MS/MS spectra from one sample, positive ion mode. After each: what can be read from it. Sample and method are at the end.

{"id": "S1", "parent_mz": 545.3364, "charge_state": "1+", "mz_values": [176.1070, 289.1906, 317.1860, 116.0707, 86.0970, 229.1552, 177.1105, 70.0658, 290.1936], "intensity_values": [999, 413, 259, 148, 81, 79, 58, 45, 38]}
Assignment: Small ions: 116.0707 C5H10NO2+, 86.0970 C5H12N+. RT = 224 s

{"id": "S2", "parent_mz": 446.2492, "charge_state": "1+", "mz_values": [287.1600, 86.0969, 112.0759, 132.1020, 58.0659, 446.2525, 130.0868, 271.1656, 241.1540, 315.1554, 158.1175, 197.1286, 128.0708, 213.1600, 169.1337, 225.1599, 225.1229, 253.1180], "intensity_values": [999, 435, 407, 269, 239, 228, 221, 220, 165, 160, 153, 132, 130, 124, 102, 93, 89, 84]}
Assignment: Ion C20H36N3O8+, likely [M+H]+ of C20H35N3O8; structure open. (p = 0.73). RT = 225 s.
Peak assignments: 58.0659 = C3H8N+; 86.0969 = C5H12N+; 112.0759 = C6H10NO+; 128.0708 = C6H10NO2+; 130.0868 = C6H12NO2+; 132.1020 = C6H14NO2+; 158.1175 = C8H16NO2+; 169.1337 = C9H17N2O+; 197.1286 = C10H17N2O2+; 213.1600 = C11H21N2O2+; 225.1229 = C11H17N2O3+; 225.1599 = C12H21N2O2+; 253.1180 = C12H17N2O4+; 271.1656 = C13H23N2O4+; 287.1600 = C13H23N2O5+; 315.1554 = C14H23N2O6+; 446.2525 = C20H36N3O8+ precursor

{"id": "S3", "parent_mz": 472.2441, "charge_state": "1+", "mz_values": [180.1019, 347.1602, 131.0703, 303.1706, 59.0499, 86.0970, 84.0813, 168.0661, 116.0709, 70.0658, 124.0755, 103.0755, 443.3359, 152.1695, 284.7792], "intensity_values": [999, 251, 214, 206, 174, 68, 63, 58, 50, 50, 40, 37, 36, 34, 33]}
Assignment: Best ion formula, uncertain: C25H34N3O6+. Another ion of the same compound would help confirm this. (p = 0.61). RT = 226 s.
Peak assignments: 59.0499 = C3H7O+; 70.0658 = C4H8N+; 84.0813 = C5H10N+; 86.0970 = C5H12N+; 116.0709 = C5H10NO2+; 124.0755 = C7H10NO+; 131.0703 = C6H11O3+; 168.0661 = C8H10NO3+; 180.1019 = C10H14NO2+; 303.1706 = C17H23N2O3+; 347.1602 = C18H23N2O5+

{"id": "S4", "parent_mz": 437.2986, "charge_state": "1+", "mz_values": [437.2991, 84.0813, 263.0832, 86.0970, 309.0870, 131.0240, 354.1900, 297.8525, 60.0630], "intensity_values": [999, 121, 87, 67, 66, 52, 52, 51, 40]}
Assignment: Best ion formula, uncertain: C22H42N2NaO5+. Another ion of the same compound would help confirm this. RT = 226 s

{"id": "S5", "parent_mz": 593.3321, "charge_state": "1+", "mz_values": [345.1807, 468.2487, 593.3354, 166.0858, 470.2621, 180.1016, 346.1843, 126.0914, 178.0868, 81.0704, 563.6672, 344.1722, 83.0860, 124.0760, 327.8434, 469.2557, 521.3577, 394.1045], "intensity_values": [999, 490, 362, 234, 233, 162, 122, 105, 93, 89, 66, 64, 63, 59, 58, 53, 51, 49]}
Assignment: Tentatively Urobilinogen, CCC1=C(C)C(Cc2[nH]c(Cc3[nH]c(CC4NC(=O)C(C)=C4CC)c(C)c3CCC(=O)O)c(CCC(=O)O)c2C)NC1=O (C33H44N4O6, [M+H]+). Likely class: Tetrapyrroles and derivatives. (p = 0.53). RT = 227 s.
Peak assignments: 81.0704 = C6H9+; 83.0860 = C6H11+; 124.0760 = C7H10NO+; 126.0914 = C7H12NO+; 166.0858 = C9H12NO2+; 178.0868 = C10H12NO2+; 180.1016 = C10H14NO2+; 345.1807 = C19H25N2O4+; 394.1045 = C20H16N3O6+; 468.2487 = C26H34N3O5+; 593.3354 = C33H45N4O6+ precursor
Candidates for C33H44N4O6 [M+H]+, with the chance of each: Urobilinogen, CCC1=C(C)C(Cc2[nH]c(Cc3[nH]c(CC4NC(=O)C(C)=C4CC)c(C)c3CCC(=O)O)c(CCC(=O)O)c2C)NC1=O: 0.53; something else: 0.47

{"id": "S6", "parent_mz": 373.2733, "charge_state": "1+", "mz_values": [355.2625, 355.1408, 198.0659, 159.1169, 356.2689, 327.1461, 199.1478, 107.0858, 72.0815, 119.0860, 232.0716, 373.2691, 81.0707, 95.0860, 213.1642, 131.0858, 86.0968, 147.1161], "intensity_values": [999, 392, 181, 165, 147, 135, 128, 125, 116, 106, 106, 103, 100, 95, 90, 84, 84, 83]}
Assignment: [M+H-2H2O]+ of C24H40O5; a weak lead is cholic acid, CC(CCC(=O)O)C1CCC2C3C(O)CC4CC(O)CCC4(C)C3CC(O)C12C or something close to it. Likely class: Steroids and steroid derivatives. (p = 0.51). RT = 228 s.
Peak assignments: 81.0707 = C6H9+; 95.0860 = C7H11+; 107.0858 = C8H11+; 119.0860 = C9H11+; 131.0858 = C10H11+; 147.1161 = C11H15+; 159.1169 = C12H15+; 199.1478 = C15H19+; 213.1642 = C16H21+; 355.2625 = C24H35O2+

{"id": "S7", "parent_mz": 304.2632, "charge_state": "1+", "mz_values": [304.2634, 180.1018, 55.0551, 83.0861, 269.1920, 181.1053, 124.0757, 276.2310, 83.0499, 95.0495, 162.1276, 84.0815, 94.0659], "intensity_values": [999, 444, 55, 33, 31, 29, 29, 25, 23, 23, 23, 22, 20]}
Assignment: Best ion formula, uncertain: C20H34NO+. A better scan would help confirm this. RT = 229 s

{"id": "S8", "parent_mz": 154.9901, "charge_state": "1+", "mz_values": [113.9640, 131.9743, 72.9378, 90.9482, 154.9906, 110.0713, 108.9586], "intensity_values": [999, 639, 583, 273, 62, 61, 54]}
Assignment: Likely inorganic or metal-containing ion. (p = 0.80). RT = 229 s

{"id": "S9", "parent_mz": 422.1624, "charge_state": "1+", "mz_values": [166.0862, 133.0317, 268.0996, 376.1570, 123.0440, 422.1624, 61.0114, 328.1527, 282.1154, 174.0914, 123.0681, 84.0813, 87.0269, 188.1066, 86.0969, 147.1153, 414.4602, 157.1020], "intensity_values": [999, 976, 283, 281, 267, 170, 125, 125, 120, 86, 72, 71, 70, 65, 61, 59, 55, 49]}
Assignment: Precursor loses CH2O2 to 376.1570. Candidate ion formulas, none certain: C21H28NO6S+ 0.57. The first would be C21H27NO6S as [M+H]+. Under C21H28NO6S+: assigned ions: 376.1570 C20H26NO4S+, 282.1154 C14H20NO3S+, 268.0996 C13H18NO3S+, 188.1066 C12H14NO+, 174.0914 C11H12NO+, 166.0862 C9H12NO2+, 157.1020 C12H13+, 133.0317 C5H9O2S+, 123.0440 C7H7O2+, 87.0269 C4H7S+, 86.0969 C5H12N+, 84.0813 C5H10N+, 61.0114 C2H5S+. RT = 230 s

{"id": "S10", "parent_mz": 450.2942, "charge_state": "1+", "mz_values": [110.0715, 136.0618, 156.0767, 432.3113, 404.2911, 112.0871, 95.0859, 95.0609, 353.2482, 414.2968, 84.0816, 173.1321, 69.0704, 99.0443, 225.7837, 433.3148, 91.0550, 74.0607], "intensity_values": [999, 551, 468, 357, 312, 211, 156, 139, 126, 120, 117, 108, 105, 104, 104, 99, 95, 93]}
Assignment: Best ion formula, uncertain: C24H40N3O5+. Likely class: Carboxylic acids and derivatives. A better scan would help confirm this. (p = 0.88). RT = 231 s.
Peak assignments: 69.0704 = C5H9+; 74.0607 = C3H8NO+; 84.0816 = C5H10N+; 91.0550 = C7H7+; 95.0609 = C5H7N2+; 95.0859 = C7H11+; 99.0443 = C5H7O2+; 110.0715 = C5H8N3+; 112.0871 = C5H10N3+; 156.0767 = C6H10N3O2+; 173.1321 = C13H17+; 404.2911 = C23H38N3O3+

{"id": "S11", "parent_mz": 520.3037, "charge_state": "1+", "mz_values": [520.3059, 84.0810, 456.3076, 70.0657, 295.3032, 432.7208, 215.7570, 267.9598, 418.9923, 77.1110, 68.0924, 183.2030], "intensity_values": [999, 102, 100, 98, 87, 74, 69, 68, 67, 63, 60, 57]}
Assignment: Best ion formula, uncertain: C27H47NNaO5S+. A better scan would help confirm this. RT = 232 s

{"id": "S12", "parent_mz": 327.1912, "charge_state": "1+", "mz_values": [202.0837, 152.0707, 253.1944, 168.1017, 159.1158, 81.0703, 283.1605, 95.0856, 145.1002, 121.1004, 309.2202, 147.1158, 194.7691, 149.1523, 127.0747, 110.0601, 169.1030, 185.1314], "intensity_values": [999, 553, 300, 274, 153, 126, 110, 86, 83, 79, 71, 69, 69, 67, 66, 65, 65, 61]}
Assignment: Small ions: 152.0707 C8H10NO2+, 110.0601 C6H8NO+, 95.0856 C7H11+, 81.0703 C6H9+. RT = 235 s

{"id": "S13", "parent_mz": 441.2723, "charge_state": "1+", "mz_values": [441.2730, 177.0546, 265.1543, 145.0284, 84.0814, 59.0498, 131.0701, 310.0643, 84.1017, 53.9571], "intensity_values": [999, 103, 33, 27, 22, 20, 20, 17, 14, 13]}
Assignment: Best ion formula, uncertain: C24H38N2NaO4+. A better scan would help confirm this. (p = 0.73). RT = 239 s.
Peak assignments: 59.0498 = C3H7O+; 84.0814 = C5H10N+; 131.0701 = C6H11O3+; 145.0284 = C9H5O2+; 177.0546 = C10H9O3+; 265.1543 = C14H21N2O3+; 441.2730 = C24H38N2NaO4+ precursor
Candidates for C24H38N2O4 [M+Na]+, with the chance of each: CCCCCCCCCC(=O)NCCCCNC(=O)C=Cc1ccc(O)c(OC)c1 (in silico): 0.12; something else: 0.88

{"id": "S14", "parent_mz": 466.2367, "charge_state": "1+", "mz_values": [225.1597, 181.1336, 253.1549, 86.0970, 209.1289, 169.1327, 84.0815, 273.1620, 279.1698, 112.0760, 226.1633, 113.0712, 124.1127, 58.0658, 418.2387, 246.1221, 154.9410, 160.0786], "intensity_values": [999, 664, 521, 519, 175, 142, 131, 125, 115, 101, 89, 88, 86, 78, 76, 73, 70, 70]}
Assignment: Small ions: 124.1127 C8H14N+, 113.0712 C5H9N2O+, 112.0760 C6H10NO+, 86.0970 C5H12N+, 84.0815 C5H10N+, 58.0658 C3H8N+. Candidate ion formulas, none certain: C23H36N3O5S+ 0.24. RT = 243 s

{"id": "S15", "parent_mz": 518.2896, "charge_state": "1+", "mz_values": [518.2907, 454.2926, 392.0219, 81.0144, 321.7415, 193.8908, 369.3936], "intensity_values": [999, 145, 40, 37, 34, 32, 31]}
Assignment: Best ion formula, uncertain: C27H45NNaO5S+. A better scan would help confirm this. RT = 243 s

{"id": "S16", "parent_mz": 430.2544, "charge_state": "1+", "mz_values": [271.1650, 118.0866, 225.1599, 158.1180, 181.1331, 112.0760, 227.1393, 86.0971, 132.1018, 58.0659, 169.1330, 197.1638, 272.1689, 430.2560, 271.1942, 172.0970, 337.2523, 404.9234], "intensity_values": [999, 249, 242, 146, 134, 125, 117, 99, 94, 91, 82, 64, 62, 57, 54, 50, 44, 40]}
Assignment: Small ions: 172.0970 C8H14NO3+, 158.1180 C8H16NO2+, 132.1018 C6H14NO2+, 118.0866 C5H12NO2+, 112.0760 C6H10NO+, 86.0971 C5H12N+. Candidate ion formulas, none certain: C20H36N3O7+ 0.39. RT = 245 s

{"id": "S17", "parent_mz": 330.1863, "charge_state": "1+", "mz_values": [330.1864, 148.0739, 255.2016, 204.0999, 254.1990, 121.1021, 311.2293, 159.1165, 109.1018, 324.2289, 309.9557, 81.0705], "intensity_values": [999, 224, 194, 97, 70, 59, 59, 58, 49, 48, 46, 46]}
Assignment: Small ions: 159.1165 C12H15+, 109.1018 C8H13+, 81.0705 C6H9+. RT = 246 s

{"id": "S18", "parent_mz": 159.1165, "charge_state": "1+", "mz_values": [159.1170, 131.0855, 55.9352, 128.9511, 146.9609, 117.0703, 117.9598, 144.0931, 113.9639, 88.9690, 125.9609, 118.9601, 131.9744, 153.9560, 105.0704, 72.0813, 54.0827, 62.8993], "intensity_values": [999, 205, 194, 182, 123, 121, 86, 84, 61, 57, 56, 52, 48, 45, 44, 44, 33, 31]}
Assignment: Composition C12H15+; not identified further. A better scan would help confirm this. RT = 247 s

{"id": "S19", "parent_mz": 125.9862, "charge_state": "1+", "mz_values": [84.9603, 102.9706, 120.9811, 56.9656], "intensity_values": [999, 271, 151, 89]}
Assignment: Reads as calcium adduct ion (CaC3H4NO2+). (p = 0.65). RT = 248 s

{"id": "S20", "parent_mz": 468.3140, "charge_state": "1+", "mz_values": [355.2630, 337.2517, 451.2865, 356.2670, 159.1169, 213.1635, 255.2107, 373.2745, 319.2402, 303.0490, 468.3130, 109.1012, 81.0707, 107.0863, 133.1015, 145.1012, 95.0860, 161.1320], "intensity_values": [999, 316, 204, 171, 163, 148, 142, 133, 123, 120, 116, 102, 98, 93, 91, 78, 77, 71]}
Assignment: Ion C26H46NO4S+, likely [M+NH4]+ of C26H42O4S; structure open. Likely class: Steroids and steroid derivatives. (p = 0.74). RT = 249 s.
Peak assignments: 81.0707 = C6H9+; 95.0860 = C7H11+; 107.0863 = C8H11+; 109.1012 = C8H13+; 133.1015 = C10H13+; 145.1012 = C11H13+; 159.1169 = C12H15+; 161.1320 = C12H17+; 213.1635 = C16H21+; 255.2107 = C19H27+; 355.2630 = C24H35O2+; 373.2745 = C24H37O3+; 468.3130 = C26H46NO4S+ precursor

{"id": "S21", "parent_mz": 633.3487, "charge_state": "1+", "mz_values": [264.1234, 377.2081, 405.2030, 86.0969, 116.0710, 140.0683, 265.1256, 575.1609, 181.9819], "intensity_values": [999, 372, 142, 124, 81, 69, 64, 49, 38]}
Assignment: Small ions: 116.0710 C5H10NO2+, 86.0969 C5H12N+. RT = 250 s

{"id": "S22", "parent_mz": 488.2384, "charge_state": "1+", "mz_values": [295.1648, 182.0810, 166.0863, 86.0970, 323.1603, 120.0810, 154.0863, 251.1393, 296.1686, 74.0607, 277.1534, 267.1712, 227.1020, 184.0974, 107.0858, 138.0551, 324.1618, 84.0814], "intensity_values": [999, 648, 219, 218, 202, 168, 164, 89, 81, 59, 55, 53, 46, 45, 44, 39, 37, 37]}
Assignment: Small ions: 154.0863 C8H12NO2+, 120.0810 C8H10N+, 86.0970 C5H12N+, 74.0607 C3H8NO+. Candidate ion formulas, none certain: C25H34N3O7+ 0.44. RT = 252 s

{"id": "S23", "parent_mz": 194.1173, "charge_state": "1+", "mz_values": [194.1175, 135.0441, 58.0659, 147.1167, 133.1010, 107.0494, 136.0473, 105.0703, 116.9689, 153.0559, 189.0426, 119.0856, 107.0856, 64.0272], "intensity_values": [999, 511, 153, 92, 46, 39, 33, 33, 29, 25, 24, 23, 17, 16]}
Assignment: Tentatively (4-carboxyphenyl)methyl-trimethylazanium, C[N+](C)(C)Cc1ccc(C(=O)O)cc1 (C11H16NO2, [M]+). (p = 0.55). RT = 253 s.
Peak assignments: 58.0659 = C3H8N+; 105.0703 = C8H9+; 107.0494 = C7H7O+; 119.0856 = C9H11+; 133.1010 = C10H13+; 135.0441 = C8H7O2+; 194.1175 = C11H16NO2+ precursor
Candidates for C11H16NO2 [M]+, with the chance of each: (4-carboxyphenyl)methyl-trimethylazanium, C[N+](C)(C)Cc1ccc(C(=O)O)cc1: 0.55; (3-carboxyphenyl)methyl-trimethylazanium, C[N+](C)(C)Cc1cccc(C(=O)O)c1: 0.06; something else: 0.39

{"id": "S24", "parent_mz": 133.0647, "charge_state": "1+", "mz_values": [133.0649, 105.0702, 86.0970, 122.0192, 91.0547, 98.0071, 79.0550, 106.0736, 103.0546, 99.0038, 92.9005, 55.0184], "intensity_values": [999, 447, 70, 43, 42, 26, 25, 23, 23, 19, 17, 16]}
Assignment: Precursor loses CO to 105.0702. Small ions: 105.0702 C8H9+, 103.0546 C8H7+, 91.0547 C7H7+, 86.0970 C5H12N+, 79.0550 C6H7+. RT = 254 s

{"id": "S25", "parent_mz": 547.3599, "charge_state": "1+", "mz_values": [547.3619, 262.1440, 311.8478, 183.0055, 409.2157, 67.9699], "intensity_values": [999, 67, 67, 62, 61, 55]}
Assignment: Best ion formula, uncertain: C30H52NaO7+. A better scan would help confirm this. RT = 254 s

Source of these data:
Source: Rattus norvegicus
Acquired on: Q Exactive
Run details: method: C18 reverse phase, positive mode, Q Exactive; latitude and longitude as deposited: 42.06 N, 87.67 W; material: feces; time: time point 1; extract: methanol-water methanol-water (1:1); treatment: prebiotic diet (GOS and polydextrose); strain: Sprague Dawley
Title: ONR Primary - Stool and Plasma
Keywords: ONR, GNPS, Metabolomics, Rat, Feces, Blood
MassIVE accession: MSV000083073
